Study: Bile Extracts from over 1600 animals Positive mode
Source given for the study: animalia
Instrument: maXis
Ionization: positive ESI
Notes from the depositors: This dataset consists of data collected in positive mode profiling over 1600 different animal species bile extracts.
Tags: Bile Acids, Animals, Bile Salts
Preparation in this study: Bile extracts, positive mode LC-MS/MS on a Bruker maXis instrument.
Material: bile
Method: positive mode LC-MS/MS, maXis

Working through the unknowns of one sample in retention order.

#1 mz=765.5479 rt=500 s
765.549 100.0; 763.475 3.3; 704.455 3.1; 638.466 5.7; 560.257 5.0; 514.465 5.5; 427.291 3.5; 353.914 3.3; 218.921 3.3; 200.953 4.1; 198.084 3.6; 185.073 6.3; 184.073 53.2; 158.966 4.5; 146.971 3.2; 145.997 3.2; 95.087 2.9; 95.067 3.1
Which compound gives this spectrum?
A weak lead: SM 38:6;O3, C43H77N2O7P, [M+H]+.
Fragment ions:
- 184.073 = C5H15NO4P+
- 638.466 = C40H65NO3P+
- 765.549 = precursor

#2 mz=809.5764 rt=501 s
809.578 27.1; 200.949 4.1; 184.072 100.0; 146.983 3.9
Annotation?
Best ion formula, uncertain: C45H82N2O8P+.
Fragment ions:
- 184.072 = C5H15NO4P+
- 809.578 = precursor

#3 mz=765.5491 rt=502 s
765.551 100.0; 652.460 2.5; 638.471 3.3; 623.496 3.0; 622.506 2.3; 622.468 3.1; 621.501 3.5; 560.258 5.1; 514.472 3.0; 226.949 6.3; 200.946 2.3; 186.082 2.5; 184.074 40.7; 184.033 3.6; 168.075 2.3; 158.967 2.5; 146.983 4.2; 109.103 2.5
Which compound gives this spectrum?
A weak lead: SM 38:6;O3, C43H77N2O7P, [M+H]+.
Fragment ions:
- 146.983 = C4H4O4P+
- 158.967 = CH4O7P+
- 184.074 = C12H10NO+
- 765.551 = precursor

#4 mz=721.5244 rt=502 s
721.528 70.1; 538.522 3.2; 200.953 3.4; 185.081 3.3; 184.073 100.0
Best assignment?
Best ion formula, uncertain: C41H74N2O6P+.
Fragment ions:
- 184.073 = C5H15NO4P+
- 721.528 = precursor

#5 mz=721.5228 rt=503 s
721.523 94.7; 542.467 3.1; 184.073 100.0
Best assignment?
Probably SM 36:6;O2, C41H73N2O6P, as [M+H]+.
Fragment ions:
- 184.073 = C5H15NO4P+
- 721.523 = precursor

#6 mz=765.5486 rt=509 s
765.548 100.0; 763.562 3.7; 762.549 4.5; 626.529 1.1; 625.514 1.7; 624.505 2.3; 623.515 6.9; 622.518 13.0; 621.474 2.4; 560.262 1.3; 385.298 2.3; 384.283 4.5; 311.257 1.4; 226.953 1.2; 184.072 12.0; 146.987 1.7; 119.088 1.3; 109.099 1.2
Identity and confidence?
A weak lead: SM 38:6;O3, C43H77N2O7P, [M+H]+.
Fragment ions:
- 184.072 = C5H15NO4P+
- 311.257 = C19H35O3+
- 384.283 = C18H43NO5P+
- 765.548 = precursor

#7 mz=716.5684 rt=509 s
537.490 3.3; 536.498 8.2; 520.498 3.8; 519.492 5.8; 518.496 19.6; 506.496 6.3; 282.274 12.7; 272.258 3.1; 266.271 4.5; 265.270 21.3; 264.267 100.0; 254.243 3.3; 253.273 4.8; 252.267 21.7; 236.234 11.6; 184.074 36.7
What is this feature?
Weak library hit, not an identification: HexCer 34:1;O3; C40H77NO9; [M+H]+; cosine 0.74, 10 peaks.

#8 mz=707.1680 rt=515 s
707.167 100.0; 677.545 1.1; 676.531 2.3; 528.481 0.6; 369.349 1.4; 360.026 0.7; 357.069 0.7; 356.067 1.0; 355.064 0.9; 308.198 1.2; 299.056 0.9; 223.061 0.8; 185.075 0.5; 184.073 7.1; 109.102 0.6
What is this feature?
Likely siloxane background ion. A better scan would help confirm this.

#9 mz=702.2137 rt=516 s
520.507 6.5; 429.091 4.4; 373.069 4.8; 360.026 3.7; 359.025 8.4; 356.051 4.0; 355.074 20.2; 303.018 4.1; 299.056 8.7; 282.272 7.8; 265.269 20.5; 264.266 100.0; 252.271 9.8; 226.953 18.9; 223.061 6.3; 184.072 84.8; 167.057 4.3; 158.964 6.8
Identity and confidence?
Likely siloxane background ion. A better scan would help confirm this.

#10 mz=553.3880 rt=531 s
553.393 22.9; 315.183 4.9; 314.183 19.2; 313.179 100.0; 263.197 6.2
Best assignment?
Ion C30H58NaO5S+, likely [M+Na]+ of C30H58O5S; structure open.
Ranked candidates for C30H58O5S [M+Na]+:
- Didodecyl 3,3'-sulphinylbispropionate, CCCCCCCCCCCCOC(=O)CC[S+]([O-])CCC(=O)OCCCCCCCCCCCC: 37%
- not listed: 63%
Fragment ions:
- 263.197 = C15H28NaO2+
- 313.179 = C15H30NaO3S+
- 553.393 = precursor

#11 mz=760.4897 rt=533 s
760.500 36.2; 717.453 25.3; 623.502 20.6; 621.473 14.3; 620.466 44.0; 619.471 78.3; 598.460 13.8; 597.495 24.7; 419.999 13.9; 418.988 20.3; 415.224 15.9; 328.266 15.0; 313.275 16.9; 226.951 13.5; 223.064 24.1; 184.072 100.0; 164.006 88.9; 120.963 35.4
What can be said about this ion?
Best ion formula, uncertain: C43H71NO8P+.
Fragment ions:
- 184.072 = C5H15NO4P+
- 619.471 = C41H63O4+
- 623.502 = C41H67O4+

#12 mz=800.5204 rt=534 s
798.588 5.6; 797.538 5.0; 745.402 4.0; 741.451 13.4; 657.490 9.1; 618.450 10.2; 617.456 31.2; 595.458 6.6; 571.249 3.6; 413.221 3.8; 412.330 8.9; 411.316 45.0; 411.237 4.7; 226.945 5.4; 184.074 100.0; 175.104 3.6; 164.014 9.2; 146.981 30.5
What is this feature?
Best ion formula, uncertain: C46H75NO8P+.
Fragment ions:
- 657.490 = C44H65O4+
- 741.451 = C43H66O8P+

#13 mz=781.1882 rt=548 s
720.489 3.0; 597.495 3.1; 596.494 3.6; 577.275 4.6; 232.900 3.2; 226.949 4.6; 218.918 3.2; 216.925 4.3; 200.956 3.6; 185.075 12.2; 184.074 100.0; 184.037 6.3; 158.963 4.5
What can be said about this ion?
Likely siloxane background ion. A better scan would help confirm this.

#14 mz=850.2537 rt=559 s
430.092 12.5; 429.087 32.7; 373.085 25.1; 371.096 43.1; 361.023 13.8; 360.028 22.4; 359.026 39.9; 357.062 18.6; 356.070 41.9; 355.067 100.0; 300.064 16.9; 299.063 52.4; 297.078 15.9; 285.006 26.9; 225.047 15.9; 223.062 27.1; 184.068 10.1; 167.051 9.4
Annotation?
Likely siloxane background ion.

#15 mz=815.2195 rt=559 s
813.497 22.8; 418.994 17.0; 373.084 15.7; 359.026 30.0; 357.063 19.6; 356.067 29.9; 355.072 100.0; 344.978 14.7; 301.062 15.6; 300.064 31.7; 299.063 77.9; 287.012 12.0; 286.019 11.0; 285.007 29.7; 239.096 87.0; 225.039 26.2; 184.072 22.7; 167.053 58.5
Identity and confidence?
Likely siloxane background ion.

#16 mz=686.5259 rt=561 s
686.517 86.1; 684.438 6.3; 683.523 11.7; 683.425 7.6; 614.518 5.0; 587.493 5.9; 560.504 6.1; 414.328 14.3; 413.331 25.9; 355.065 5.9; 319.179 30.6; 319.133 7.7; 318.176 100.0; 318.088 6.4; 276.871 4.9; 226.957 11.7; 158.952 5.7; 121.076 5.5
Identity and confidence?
Formula candidates: C42H73NO4P+ (73% of fragment height).

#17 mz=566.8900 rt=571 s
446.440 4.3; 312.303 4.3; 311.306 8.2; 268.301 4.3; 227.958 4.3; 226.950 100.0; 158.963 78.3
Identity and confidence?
Likely inorganic or metal-containing ion.

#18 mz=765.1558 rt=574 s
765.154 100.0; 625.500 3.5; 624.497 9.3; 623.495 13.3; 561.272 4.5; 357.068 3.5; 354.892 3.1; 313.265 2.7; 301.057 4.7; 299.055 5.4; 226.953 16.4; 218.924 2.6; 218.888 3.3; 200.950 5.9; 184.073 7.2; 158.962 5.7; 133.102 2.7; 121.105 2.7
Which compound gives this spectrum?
Likely siloxane background ion. A better scan would help confirm this.

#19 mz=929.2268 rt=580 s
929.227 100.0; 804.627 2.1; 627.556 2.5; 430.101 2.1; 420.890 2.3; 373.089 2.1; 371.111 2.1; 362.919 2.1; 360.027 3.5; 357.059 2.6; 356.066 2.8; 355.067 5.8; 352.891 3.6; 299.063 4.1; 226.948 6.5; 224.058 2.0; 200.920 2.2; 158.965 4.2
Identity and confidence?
Likely siloxane background ion. A better scan would help confirm this.

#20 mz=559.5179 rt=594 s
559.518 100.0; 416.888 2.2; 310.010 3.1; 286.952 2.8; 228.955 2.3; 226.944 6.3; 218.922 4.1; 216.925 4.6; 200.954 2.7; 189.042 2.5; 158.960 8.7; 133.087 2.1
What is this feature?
Likely inorganic or metal-containing ion. A better scan would help confirm this.

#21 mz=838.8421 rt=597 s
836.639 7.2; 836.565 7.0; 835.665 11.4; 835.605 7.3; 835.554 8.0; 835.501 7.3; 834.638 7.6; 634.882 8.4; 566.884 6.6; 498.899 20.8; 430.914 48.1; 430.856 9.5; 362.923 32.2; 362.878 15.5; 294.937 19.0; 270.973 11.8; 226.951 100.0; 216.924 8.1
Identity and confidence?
Probably not a sample metabolite as such: salt cluster ion, C12H12O24Na13+. A better scan would help confirm this.

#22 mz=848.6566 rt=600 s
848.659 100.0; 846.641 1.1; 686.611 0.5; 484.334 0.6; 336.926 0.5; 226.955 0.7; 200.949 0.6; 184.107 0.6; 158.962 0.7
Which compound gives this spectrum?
Best ion formula, uncertain: C48H91NNaO9+.

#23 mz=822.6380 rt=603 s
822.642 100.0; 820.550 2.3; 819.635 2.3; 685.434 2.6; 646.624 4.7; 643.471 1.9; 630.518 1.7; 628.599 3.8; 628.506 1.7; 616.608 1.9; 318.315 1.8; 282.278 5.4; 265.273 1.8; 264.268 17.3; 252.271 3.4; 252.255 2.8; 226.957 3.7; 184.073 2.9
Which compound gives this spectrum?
A weak lead: HexCer 40:1;O3, C46H89NO9, [M+Na]+. A better scan would help confirm this.
Fragment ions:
- 264.268 = C18H34N+
- 282.278 = C18H36NO+
- 318.315 = C22H40N+
- 628.506 = C34H71NNaO7+
- 822.642 = precursor

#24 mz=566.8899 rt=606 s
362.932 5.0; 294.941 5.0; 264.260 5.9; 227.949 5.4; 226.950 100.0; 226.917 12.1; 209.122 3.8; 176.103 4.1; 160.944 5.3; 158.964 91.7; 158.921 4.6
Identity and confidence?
Likely inorganic or metal-containing ion.

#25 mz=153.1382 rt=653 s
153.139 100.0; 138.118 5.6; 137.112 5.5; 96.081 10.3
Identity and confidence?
Composition C9H17N2+; not identified further.
